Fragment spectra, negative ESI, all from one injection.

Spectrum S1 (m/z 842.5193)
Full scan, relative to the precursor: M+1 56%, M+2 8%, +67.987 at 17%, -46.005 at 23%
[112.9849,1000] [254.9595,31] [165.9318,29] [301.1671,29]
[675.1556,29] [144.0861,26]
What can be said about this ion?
Ion formula C42H78NNaO12P-; adduct and structure open. This ion alone may not settle the call. Elutes at 8.6 min. CE 25.

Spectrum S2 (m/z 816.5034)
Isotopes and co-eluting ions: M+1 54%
[112.9848,1000] [401.2491,594] [534.2154,256] [253.2177,254] [C16H29O2-]
[301.2185,182] [419.2607,180] [729.4954,165] [78.9582,133]
[298.0043,129] [195.9938,101] [C8H5O4P-•]
What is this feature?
Likely the lipid PC 30:1 (C38H74NO8P, [M+CF3COO]-). This ion alone may not settle the call. (p = 0.72). Elutes at 8.6 min. CE 25.

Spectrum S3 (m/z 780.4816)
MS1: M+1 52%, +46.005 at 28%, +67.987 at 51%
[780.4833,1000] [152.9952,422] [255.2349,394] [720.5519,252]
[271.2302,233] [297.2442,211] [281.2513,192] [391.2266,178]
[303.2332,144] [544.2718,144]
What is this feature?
Best ion formula, uncertain: C40H72NNaO10P-. This ion alone may not settle the call. Elutes at 8.6 min. CE 25.

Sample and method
Sample origin: Homo sapiens
Mass spectrometer: ABI Sciex 6600 TripleTOF
Strain: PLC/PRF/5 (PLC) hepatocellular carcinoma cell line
Material: Cultured cells
Genotype: circLARP2 knockout
Run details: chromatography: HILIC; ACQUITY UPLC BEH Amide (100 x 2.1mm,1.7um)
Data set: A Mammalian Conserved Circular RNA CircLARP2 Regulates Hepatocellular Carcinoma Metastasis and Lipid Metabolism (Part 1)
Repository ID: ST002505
